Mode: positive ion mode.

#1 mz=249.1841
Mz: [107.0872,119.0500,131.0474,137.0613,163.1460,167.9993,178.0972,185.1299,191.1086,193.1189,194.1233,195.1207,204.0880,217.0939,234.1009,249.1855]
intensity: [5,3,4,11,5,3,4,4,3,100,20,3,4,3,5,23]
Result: Composition C16H25O2+; not identified further. This scan alone may not settle the call. Some main peaks are unassigned, so the spectrum may be mixed. Retention time: 6.1 min.

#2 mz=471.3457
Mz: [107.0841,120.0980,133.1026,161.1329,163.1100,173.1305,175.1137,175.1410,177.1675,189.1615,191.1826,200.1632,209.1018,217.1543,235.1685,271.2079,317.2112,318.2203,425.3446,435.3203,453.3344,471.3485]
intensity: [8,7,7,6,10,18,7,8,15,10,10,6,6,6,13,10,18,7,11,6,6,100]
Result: Composition C30H47O4+; not identified further. Retention time: 6.2 min.

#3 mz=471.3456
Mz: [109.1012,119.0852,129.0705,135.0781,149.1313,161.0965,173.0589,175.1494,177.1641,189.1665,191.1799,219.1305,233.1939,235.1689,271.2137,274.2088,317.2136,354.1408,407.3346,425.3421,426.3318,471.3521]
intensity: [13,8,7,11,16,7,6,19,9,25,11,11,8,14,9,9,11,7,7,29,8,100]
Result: Mass differences fit CH2O2 to 425.3421. By mass alone: 129.0705 C10H9+, 119.0852 C9H11+, 109.1012 C8H13+. Formula: undetermined. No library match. Retention time: 6.2 min.

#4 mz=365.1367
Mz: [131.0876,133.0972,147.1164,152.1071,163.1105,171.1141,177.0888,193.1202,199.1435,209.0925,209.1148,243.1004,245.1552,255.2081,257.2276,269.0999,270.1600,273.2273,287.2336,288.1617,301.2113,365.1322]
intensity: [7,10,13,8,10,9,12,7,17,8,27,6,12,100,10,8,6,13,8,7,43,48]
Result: Ion formula probably C20H22NaO5+. This ion alone may not settle the call. Some main peaks are unassigned, so the spectrum may be mixed. Retention time: 6.2 min.

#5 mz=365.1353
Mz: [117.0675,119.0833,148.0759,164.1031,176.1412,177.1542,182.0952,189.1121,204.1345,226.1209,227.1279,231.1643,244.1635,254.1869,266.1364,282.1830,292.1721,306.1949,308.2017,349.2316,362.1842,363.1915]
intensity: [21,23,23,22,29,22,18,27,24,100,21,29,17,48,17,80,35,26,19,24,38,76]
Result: Ion formula probably C20H22NaO5+. This ion alone may not settle the call. Retention time: 6.3 min.

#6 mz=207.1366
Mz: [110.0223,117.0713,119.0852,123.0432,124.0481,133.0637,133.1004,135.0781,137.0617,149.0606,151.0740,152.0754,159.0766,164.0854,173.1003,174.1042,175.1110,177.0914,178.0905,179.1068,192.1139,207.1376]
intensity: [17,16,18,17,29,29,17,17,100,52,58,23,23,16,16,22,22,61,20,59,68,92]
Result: Composition C13H19O2+; not identified further. This scan alone may not settle the call. Retention time: 6.3 min.

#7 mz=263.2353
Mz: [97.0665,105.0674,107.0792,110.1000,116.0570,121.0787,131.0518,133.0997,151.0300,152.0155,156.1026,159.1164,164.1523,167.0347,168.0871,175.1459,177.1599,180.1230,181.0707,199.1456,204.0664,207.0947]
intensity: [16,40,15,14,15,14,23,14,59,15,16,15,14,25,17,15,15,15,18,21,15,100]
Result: Formula: undetermined. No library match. Retention time: 6.4 min.

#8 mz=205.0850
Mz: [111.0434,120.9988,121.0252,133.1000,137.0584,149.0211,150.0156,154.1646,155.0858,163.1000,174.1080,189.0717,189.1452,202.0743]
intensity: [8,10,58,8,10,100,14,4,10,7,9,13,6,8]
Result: C12H13O3+; most likely C12H12O3 as [M+H]+. No structure assigned. Some main peaks are unassigned, so the spectrum may be mixed. Retention time: 6.5 min.

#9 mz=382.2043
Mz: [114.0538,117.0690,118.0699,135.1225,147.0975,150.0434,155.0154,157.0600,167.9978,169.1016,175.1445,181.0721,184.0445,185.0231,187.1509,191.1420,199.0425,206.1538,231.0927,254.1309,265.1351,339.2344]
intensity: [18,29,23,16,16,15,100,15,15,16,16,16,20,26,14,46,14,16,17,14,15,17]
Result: By mass alone: 169.1016 C13H13+. Formula: undetermined. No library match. Retention time: 6.5 min.

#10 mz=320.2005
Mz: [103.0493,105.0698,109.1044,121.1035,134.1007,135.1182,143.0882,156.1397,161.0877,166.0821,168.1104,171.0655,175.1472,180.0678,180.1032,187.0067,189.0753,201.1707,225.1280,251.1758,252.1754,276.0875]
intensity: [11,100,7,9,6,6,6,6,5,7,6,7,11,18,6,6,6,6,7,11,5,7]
assignment: [null,"C8H9+",null,null,null,null,null,null,null,null,null,null,"C13H19+",null,null,null,null,null,"C16H17O+",null,"C18H22N+",null]
Result: Ion formula probably C22H26NO+. Retention time: 6.6 min.

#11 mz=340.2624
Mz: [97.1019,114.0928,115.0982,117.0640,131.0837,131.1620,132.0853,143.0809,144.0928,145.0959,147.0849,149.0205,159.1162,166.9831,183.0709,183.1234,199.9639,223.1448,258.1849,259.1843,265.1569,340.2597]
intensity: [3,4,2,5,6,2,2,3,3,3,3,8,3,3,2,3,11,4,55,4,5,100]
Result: Formula candidates: C23H34NO+ (32% of fragment height). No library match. Retention time: 6.8 min.

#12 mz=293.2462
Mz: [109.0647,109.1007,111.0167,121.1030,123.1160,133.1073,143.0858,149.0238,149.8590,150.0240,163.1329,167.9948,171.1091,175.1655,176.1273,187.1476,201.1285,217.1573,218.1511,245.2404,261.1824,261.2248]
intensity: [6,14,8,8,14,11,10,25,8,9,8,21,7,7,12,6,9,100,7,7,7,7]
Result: Formula: undetermined. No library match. Retention time: 6.8 min.

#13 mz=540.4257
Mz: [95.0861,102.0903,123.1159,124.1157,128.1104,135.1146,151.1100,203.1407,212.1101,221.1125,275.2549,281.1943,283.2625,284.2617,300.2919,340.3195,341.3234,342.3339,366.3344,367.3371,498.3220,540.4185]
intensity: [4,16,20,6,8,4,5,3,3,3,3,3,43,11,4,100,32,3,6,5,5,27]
assignment: [null,"C5H12NO+","C9H15+",null,null,null,null,null,null,null,null,null,"C18H35O2+",null,null,"C21H42NO2+",null,null,"C23H44NO2+",null,null,null]
Result: C31H58NO6+; most likely C31H57NO6 as [M+H]+. No structure assigned. Class: Fatty Acyls. Retention time: 6.9 min.
Possible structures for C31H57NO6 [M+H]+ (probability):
- CCCCCCCCCCCCCCCC(=O)OCCN1C(C)(C)CC(OC(=O)CCC(=O)O)CC1(C)C (in silico) (23%)
- not listed (77%)

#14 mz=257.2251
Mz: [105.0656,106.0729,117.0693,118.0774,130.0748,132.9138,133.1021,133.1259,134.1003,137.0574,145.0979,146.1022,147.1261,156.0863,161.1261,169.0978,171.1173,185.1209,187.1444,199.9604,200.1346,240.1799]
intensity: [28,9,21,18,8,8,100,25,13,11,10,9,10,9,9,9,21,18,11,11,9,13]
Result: By mass alone: 171.1173 C13H15+, 133.1021 C10H13+. Formula candidates: C19H29+ (30% of fragment height). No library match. Retention time: 6.9 min.

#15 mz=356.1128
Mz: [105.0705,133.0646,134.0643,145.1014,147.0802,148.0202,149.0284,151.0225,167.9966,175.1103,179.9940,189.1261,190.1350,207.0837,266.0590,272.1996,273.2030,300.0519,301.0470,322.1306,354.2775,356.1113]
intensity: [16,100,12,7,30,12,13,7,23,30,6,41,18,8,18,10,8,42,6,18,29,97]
assignment: ["C8H9+","C9H9O+","C5H12NOS+","C11H13+","C10H11O+","C8H6NS+",null,null,null,"C12H15O+","C8H6NS2+","C13H17O+",null,"C12H15OS+",null,null,null,"C16H14NOS2+",null,null,null,"C20H22NOS2+ precursor"]
Result: Ion formula probably C20H22NOS2+. Retention time: 7.1 min.

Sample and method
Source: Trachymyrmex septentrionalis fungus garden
Acquired on: maXis
Material: fungus garden
Method: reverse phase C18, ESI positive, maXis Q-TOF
Latitude and longitude as deposited: 32.88 N, 81.95 W
Extract: dichloromethane-methanol 2:1
Dataset: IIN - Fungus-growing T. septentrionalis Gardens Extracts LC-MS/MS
